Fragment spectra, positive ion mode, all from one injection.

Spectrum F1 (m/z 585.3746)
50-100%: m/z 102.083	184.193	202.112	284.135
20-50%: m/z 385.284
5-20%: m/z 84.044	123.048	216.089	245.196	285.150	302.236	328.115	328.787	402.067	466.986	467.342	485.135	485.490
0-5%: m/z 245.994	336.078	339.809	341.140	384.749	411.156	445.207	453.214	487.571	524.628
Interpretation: Ion formula probably C30H53N2O9+. This scan alone may not settle the call. Elutes at 349 s.

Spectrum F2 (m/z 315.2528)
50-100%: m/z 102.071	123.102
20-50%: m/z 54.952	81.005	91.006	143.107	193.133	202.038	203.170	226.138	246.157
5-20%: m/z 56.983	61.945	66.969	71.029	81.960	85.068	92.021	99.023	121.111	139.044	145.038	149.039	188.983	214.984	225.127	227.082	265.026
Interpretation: Ion formula probably C18H35O4+. This scan alone may not settle the call. Much of the strong signal is not assigned to this ion. Elutes at 349 s.

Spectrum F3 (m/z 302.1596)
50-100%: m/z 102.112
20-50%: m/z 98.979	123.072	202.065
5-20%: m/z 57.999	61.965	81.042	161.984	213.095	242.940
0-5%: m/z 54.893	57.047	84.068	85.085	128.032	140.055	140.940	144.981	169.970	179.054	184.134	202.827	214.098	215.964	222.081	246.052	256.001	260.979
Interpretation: Ion formula C14H24NO6+; adduct and structure open. This scan alone may not settle the call. Much of the strong signal is not assigned to this ion. Elutes at 349 s.

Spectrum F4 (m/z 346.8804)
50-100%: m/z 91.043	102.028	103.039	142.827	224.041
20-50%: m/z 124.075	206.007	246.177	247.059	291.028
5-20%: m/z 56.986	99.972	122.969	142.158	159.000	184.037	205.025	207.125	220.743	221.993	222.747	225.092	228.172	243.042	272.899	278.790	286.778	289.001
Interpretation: Reads as inorganic or metal-containing ion. This scan alone may not settle the call. Elutes at 349 s.

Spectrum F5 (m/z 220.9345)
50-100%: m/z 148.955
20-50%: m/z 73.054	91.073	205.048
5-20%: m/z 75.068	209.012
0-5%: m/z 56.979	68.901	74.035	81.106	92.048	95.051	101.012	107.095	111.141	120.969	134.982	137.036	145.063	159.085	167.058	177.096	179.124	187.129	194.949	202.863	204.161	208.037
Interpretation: Reads as siloxane background ion. This scan alone may not settle the call. Elutes at 350 s.

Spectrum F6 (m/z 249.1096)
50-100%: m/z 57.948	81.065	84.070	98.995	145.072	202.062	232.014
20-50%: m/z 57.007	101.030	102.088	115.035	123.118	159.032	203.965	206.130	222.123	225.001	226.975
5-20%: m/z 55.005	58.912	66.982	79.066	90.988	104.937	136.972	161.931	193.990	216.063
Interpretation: Ion formula C12H18NaO4+; adduct and structure open. Another ion of the same compound would help confirm this. Much of the strong signal is not assigned to this ion. Elutes at 350 s.

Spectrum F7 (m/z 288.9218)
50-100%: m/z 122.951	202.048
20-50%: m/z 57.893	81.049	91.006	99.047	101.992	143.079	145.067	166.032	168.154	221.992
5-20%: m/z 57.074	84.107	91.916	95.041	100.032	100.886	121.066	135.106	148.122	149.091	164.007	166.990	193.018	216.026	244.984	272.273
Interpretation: Reads as inorganic or metal-containing ion. This scan alone may not settle the call. Elutes at 350 s.

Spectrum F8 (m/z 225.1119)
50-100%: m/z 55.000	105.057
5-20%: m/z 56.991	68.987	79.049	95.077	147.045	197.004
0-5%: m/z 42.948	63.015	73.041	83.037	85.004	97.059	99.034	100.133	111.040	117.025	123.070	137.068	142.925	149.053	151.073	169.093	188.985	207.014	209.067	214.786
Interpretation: Ion formula C12H17O4+; adduct and structure open. This scan alone may not settle the call. Much of the strong signal is not assigned to this ion. Elutes at 351 s.

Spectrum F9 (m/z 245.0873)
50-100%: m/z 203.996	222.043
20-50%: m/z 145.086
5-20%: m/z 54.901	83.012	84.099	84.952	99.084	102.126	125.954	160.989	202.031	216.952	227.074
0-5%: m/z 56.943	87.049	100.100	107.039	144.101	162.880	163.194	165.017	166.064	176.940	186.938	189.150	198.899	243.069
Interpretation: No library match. No confident formula. Elutes at 351 s.

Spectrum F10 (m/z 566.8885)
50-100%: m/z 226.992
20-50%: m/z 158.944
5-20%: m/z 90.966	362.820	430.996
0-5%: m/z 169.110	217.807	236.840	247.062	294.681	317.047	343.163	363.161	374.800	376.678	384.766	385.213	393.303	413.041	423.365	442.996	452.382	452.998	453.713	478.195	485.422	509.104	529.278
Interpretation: Reads as inorganic or metal-containing ion. This scan alone may not settle the call. Elutes at 352 s.

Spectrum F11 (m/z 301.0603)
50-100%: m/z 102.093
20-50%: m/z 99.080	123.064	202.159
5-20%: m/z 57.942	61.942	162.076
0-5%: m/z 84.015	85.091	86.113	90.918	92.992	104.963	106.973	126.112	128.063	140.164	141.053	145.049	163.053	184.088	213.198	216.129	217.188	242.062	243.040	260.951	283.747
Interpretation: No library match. No confident formula. Elutes at 352 s.

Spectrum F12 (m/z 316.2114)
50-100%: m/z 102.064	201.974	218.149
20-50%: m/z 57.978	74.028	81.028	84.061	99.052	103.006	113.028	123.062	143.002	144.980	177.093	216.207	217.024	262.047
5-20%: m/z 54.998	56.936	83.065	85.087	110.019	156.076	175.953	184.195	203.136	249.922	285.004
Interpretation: Ion formula probably C16H30NO5+. This scan alone may not settle the call. Much of the strong signal is not assigned to this ion. Elutes at 352 s.

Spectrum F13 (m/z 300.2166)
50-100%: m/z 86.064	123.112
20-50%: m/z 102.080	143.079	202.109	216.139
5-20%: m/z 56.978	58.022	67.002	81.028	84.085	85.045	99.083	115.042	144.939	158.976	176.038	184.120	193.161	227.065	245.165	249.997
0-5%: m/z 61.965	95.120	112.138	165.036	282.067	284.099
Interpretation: Ion formula probably C16H30NO4+. This scan alone may not settle the call. Much of the strong signal is not assigned to this ion. Elutes at 352 s.

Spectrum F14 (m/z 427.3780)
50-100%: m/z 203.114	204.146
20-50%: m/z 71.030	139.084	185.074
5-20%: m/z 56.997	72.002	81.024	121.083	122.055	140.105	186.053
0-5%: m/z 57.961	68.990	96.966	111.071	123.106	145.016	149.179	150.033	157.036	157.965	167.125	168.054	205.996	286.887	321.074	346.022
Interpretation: Ion formula C26H51O4+; adduct and structure open. This scan alone may not settle the call. Much of the strong signal is not assigned to this ion. Elutes at 352 s.

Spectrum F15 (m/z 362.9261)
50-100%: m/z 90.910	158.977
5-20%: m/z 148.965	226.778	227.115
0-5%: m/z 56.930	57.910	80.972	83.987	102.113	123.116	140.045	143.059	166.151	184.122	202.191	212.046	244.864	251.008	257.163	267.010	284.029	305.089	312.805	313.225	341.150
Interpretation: Likely salt cluster ion: C5H5O10Na6+. This scan alone may not settle the call. Elutes at 352 s.

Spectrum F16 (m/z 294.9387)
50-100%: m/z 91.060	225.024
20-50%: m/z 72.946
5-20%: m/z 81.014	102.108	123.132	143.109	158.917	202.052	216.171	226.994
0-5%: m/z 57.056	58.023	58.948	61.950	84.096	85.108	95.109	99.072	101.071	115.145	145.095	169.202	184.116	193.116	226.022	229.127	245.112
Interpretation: Likely salt cluster ion: C4O4F6Na3+. This scan alone may not settle the call. Elutes at 353 s.

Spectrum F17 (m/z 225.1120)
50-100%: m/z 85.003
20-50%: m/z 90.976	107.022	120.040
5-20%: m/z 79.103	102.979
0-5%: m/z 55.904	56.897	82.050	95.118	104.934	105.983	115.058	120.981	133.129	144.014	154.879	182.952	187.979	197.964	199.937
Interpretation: Ion formula C12H17O4+; adduct and structure open. This scan alone may not settle the call. Much of the strong signal is not assigned to this ion. Elutes at 353 s.

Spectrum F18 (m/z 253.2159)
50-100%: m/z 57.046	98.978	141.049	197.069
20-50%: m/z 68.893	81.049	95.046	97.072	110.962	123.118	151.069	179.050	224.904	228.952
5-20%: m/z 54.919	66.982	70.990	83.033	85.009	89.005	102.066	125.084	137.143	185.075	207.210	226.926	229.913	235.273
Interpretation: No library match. No confident formula. Mass differences fit CH2O2 to 207.210. Elutes at 353 s.

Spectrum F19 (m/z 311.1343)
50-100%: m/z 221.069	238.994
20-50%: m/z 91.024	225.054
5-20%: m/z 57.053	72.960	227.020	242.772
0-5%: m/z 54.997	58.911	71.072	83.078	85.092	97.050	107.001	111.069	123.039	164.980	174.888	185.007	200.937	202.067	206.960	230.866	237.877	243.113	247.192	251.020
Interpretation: Reads as siloxane background ion. This scan alone may not settle the call. Elutes at 354 s.

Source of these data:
Species: Homo sapiens
Acquired on: Orbitrap Eclipse
Preparation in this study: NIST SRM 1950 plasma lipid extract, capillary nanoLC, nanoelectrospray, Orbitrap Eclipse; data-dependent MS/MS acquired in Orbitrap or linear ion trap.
Sample metadata: method: MS/MS in quadrupole linear ion trap; material: plasma (NIST SRM 1950 reference material)
Study: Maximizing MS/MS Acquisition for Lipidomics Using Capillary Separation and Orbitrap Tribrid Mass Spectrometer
Tags: lipidomics, nanoLC, tribrid instrument
MassIVE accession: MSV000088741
